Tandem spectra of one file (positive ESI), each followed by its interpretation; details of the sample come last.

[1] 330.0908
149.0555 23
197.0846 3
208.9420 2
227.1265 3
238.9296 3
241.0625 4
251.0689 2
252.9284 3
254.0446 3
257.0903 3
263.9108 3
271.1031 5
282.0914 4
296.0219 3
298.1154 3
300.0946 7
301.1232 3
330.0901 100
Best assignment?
Ion formula C16H16N3O3S+; adduct and structure open. This ion alone may not settle the call. Eluted at 135 s.

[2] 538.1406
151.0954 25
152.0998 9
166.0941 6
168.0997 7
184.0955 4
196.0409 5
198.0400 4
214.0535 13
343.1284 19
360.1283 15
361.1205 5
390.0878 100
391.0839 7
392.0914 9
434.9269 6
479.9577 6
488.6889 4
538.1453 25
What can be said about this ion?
Unknown. Eluted at 151 s.

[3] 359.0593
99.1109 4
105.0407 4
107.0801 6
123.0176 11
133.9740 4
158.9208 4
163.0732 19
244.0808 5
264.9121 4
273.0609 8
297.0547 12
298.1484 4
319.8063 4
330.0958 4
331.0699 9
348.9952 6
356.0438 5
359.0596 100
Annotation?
Formula candidates: C11H17N2NaO8P+ (score 0.21, explains 51%). Eluted at 177 s.

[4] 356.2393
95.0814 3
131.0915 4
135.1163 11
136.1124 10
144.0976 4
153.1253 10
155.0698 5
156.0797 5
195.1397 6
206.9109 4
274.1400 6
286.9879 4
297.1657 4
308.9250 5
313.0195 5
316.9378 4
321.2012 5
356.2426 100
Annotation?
Tentative composition C19H34NO5+. This scan alone may not settle the call. Eluted at 193 s.

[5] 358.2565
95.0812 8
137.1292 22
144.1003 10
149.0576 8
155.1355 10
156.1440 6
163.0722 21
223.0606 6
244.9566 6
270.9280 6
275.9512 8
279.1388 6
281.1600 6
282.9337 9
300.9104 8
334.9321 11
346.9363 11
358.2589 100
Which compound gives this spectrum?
Tentative composition C19H36NO5+. This scan alone may not settle the call. Eluted at 203 s.

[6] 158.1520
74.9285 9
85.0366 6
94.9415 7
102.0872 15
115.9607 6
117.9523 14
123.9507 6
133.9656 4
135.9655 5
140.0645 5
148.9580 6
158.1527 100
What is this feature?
Likely inorganic or metal-containing ion. This scan alone may not settle the call. Confidence 0.68. Eluted at 348 s.

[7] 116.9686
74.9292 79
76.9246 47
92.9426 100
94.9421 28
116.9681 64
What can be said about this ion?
Likely inorganic or metal-containing ion. Confidence 0.80. Eluted at 401 s.

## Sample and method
Organism or sample type: Homo sapiens
Instrument: maXis
Material: urine
Clinical group: healthy
Data set: DrugMetabolism
